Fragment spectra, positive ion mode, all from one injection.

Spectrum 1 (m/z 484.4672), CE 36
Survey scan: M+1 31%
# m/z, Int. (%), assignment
102.0892, 32, 
109.0991, 12, 
200.1981, 16, C12H26NO+
228.2296, 85, C14H30NO+
229.2313, 12, 
255.2299, 28, C16H31O2+
256.2583, 31, 
283.2597, 100, C18H35O2+
284.2616, 12, 
311.2896, 19, 
ID: Tentative composition C30H62NO3+. A better scan would help confirm this. RT = 625 s

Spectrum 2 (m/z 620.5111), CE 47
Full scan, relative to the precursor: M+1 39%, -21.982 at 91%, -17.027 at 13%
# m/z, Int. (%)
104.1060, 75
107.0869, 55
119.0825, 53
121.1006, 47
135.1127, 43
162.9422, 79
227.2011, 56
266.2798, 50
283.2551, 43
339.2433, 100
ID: Fragments with one fitting formula: 121.1006 C9H13+, 104.1060 C5H14NO+. Possible markers: 104.1060 (choline). No formula scored well. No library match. RT = 638 s

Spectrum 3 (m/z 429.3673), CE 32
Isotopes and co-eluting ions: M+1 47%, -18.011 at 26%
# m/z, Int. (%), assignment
105.0679, 13, 
109.0994, 7, C8H13+
135.0807, 7, 
149.0940, 20, C10H13O+
163.1079, 13, 
164.0809, 23, C10H12O2+•
165.0887, 100, C10H13O2+
177.0881, 10, 
205.1217, 21, C13H17O2+
427.4597, 9, 
ID: C29H49O2+; most likely C29H48O2 as [M+H]+. No structure assigned. A better scan would help confirm this. RT = 631 s.
Structure candidates for C29H48O2 [M+H]+, most likely first: C=C(C)CCCC(C)CCCC(C)CCCC1(C)CCc2c(C)c(O)c(C)c(C)c2O1 (29%); other (71%)

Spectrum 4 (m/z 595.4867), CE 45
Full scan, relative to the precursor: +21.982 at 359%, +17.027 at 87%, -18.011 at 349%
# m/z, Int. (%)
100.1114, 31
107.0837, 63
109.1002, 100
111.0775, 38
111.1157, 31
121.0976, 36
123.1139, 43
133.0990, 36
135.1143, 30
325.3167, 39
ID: Fragments with one fitting formula: 111.1157 C8H15+, 109.1002 C8H13+, 100.1114 C6H14N+. No formula scored well. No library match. RT = 620 s

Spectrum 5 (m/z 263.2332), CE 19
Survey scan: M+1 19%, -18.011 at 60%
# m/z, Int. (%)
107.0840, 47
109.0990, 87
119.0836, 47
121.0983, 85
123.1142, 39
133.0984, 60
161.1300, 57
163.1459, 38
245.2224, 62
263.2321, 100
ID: Losses from the precursor: H2O to 245.2224. Fragments with one fitting formula: 163.1459 C12H19+, 119.0836 C9H11+. No formula scored well. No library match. RT = 620 s

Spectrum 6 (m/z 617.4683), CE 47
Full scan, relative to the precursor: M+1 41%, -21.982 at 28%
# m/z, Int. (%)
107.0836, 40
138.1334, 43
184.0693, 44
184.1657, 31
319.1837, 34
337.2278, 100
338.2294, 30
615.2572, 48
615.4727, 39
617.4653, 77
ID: No formula scored well. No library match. RT = 614 s

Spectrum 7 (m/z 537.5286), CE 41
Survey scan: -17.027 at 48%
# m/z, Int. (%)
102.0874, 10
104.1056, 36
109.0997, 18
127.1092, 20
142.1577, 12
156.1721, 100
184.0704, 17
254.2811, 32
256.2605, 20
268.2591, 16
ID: Fragments with one fitting formula: 142.1577 C9H20N+, 109.0997 C8H13+, 104.1056 C5H14NO+. Possible markers: 104.1056 (choline). No formula scored well. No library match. RT = 634 s

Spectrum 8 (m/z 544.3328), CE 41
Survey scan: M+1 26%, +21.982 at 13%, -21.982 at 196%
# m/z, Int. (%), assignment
104.1061, 92, C5H14NO+
105.0651, 7, 
107.0831, 4, 
121.0624, 4, 
124.9979, 19, C2H6O4P+
146.9795, 19, 
184.0706, 100, C9H12O4+•
185.0735, 4, 
337.2663, 5, 
339.2903, 5, 
ID: Probably LPC 20:4, C28H50NO7P, as [M+H]+. RT = 616 s

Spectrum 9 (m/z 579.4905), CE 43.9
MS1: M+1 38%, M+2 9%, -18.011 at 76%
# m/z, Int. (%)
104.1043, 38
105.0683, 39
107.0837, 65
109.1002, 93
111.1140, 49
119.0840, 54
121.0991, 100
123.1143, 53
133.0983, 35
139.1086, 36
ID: Fragments with one fitting formula: 119.0840 C9H11+, 109.1002 C8H13+, 107.0837 C8H11+, 105.0683 C8H9+. No formula scored well. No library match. RT = 625 s

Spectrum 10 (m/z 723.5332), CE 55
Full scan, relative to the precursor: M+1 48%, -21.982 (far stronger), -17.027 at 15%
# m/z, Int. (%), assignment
104.1063, 17, C5H14NO+
107.0833, 8, 
124.9970, 34, C4HN2O3+
133.0813, 9, 
146.9781, 33, 
149.1285, 15, 
184.0703, 100, 
234.1451, 8, C12H21NNaO2+
280.2584, 15, C16H35NNaO+
540.4636, 11, 
ID: Composition C39H77N2NaO6P+; not identified further. This ion alone may not settle the call. RT = 638 s

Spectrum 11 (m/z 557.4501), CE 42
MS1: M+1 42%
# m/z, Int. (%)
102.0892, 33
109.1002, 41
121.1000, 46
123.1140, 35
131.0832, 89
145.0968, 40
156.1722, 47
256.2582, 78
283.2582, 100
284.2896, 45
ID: Tentative composition C36H61O4+. A better scan would help confirm this. Much of the strong signal is not assigned to this ion. RT = 623 s

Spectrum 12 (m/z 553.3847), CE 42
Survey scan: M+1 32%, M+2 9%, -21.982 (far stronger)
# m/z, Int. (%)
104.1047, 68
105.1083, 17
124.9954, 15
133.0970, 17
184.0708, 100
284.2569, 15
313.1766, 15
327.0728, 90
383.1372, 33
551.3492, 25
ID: No formula scored well. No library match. RT = 634 s

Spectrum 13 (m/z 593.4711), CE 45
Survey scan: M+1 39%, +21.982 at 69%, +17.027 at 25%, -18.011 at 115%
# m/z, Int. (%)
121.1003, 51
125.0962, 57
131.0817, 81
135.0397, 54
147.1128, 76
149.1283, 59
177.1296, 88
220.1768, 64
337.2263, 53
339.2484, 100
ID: Tentative composition C36H65O6+. A better scan would help confirm this. Much of the strong signal is not assigned to this ion. RT = 619 s

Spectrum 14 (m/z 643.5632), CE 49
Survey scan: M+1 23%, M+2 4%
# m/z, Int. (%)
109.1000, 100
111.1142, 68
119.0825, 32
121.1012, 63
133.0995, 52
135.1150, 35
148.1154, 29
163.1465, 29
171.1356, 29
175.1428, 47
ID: Tentative composition C42H75O4+. A better scan would help confirm this. Much of the strong signal is not assigned to this ion. RT = 628 s

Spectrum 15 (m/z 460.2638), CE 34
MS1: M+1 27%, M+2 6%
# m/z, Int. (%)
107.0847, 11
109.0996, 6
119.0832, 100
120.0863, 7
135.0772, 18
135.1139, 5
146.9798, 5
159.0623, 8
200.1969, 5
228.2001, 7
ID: Fragments with one fitting formula: 109.0996 C8H13+, 107.0847 C8H11+. No formula scored well. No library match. RT = 617 s

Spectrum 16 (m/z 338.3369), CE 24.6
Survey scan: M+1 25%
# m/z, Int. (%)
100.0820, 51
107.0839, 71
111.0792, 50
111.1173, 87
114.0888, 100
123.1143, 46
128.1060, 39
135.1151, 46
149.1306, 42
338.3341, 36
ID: Fragments with one fitting formula: 135.1151 C10H15+, 107.0839 C8H11+. No formula scored well. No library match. RT = 634 s

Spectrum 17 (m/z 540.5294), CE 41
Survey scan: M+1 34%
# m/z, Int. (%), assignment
102.0900, 30, C5H12NO+
104.1053, 31, C5H14NO+
123.1139, 11, 
156.1742, 29, C10H22N+
254.2821, 11, C17H36N+
256.2601, 100, C16H34NO+
274.2703, 13, C16H36NO2+
283.2582, 33, 
284.2903, 39, 
311.2916, 81, C20H39O2+
ID: Tentative composition C34H70NO3+. RT = 631 s

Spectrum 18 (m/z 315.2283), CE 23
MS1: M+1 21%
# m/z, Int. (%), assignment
109.0634, 100, C7H9O+
123.0797, 12, C8H11O+
133.0997, 4, 
159.1148, 6, C12H15+
171.1172, 4, 
173.1284, 4, 
227.1753, 4, 
239.1779, 3, 
297.2198, 6, C21H29O+ (H2O lost)
315.2268, 5, C21H31O2+ precursor
ID: [M+H]+ of C21H30O2; best candidate, uncertain: progesterone, CC(=O)C1CCC2C3CCC4=CC(=O)CCC4(C)C3CCC12C. RT = 633 s.
Structure candidates for C21H30O2 [M+H]+, most likely first: progesterone, CC(=O)C1CCC2C3CCC4=CC(=O)CCC4(C)C3CCC12C (58%); C=C1CCC(O)CC1=CC=C1CCCC2(C)C(C(C)=O)CCC12 (8%); CC(=O)C1CCC2C1CCC1(C)C2CCC2=CC(=O)CCC21C (7%); CC(C)C12CCC3C(CCC4=CC(=O)CCC43C)C1CCC2=O (4%); other (23%)

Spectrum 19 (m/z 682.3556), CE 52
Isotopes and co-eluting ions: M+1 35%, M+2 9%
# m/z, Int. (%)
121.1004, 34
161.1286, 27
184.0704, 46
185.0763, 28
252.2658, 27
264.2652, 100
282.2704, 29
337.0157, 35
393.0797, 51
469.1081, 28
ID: Fragments with one fitting formula: 121.1004 C9H13+. No formula scored well. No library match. RT = 633 s

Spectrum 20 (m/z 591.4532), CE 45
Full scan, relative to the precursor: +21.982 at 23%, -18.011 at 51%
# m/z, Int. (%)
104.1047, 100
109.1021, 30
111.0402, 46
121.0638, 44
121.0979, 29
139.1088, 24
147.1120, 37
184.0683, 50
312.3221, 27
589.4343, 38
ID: No formula scored well. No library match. RT = 620 s

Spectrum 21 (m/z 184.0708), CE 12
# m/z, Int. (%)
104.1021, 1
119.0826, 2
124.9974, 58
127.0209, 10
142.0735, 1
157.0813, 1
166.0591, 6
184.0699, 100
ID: Losses from the precursor: H2O to 166.0591, C3H9N to 124.9974. Ranked ion formulas (unconfirmed): C7H10N3O3+ 0.85. Top candidate: [M+H]+ of C7H9N3O3. Assuming C7H10N3O3+: fragments: 166.0591 C7H8N3O2+, 124.9974 C4HN2O3+. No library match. RT = 631 s

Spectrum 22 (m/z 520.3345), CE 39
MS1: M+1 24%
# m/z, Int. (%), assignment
104.1053, 100, C5H14NO+
105.1077, 6, 
106.9486, 5, 
121.1006, 3, 
124.9973, 21, 
146.9812, 4, 
166.0611, 4, 
184.0708, 80, C5H15NO4P+
185.0683, 3, 
313.2703, 5, C19H37O3+
ID: C26H51NO7P+; most likely C26H50NO7P as [M+H]+. No structure assigned. RT = 623 s

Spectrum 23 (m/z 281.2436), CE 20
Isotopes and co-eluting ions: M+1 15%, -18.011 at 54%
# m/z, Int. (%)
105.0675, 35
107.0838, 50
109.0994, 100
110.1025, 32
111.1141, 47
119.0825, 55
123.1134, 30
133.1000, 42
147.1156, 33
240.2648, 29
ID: Tentative composition C18H33O2+. The call may need more than this one scan. Much of the strong signal is not assigned to this ion. RT = 619 s

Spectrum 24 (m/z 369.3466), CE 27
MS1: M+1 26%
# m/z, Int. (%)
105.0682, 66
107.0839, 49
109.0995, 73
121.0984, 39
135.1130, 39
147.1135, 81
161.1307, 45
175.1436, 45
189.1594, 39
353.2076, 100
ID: Composition C27H45+; not identified further. A better scan would help confirm this. RT = 637 s

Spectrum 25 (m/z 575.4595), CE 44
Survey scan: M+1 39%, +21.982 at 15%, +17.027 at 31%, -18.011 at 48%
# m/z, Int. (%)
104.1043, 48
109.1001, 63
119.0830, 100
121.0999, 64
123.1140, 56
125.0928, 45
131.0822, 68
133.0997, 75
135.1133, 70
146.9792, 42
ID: Fragments with one fitting formula: 133.0997 C10H13+, 121.0999 C9H13+, 109.1001 C8H13+. No formula scored well. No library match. RT = 617 s

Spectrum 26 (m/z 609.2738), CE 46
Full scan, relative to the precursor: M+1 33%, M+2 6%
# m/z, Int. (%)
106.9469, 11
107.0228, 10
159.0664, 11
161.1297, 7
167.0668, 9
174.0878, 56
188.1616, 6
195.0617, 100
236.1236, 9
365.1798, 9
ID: Composition C33H41N2O9+; not identified further. RT = 628 s

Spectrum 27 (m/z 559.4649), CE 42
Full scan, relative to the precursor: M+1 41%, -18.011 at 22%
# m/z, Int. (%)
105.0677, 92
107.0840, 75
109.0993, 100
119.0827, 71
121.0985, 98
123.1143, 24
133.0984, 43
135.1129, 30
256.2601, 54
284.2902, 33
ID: Fragments with one fitting formula: 107.0840 C8H11+. No formula scored well. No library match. RT = 617 s

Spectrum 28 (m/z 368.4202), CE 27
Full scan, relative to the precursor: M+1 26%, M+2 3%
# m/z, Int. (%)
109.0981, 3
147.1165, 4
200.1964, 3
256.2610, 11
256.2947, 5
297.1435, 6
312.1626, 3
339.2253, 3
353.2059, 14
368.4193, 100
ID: Fragments with one fitting formula: 147.1165 C11H15+. No formula scored well. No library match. RT = 616 s

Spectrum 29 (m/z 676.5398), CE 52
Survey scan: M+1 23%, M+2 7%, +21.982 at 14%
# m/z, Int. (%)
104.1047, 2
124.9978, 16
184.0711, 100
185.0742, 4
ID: Probably SM 32:1;O2, C37H75N2O6P, as [M+H]+. What was isolated is the M+1 isotope of that ion. RT = 634 s

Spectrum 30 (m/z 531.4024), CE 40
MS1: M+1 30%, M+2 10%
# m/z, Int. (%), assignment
104.9996, 100, C3H5O2S+
106.0006, 3, 
109.0995, 5, C8H13+
111.1060, 2, 
119.0812, 2, 
123.1182, 2, 
236.1208, 2, 
284.2772, 3, 
ID: [M+H]+ of C30H58O5S; a weak lead is Didodecyl 3,3'-sulphinylbispropionate, CCCCCCCCCCCCOC(=O)CC[S+]([O-])CCC(=O)OCCCCCCCCCCCC or something close to it. Likely class: Carboxylic acids and derivatives. RT = 628 s.
Structure candidates for C30H58O5S [M+H]+, most likely first: Didodecyl 3,3'-sulphinylbispropionate, CCCCCCCCCCCCOC(=O)CC[S+]([O-])CCC(=O)OCCCCCCCCCCCC (68%); other (32%)

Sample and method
Source: Homo sapiens
Mass spectrometer: Agilent 6550 QTOF
This injection: material: follicular fluid; method: RPLC positive mode; sample source: Follicular fluid; fertility status: Control
Dataset: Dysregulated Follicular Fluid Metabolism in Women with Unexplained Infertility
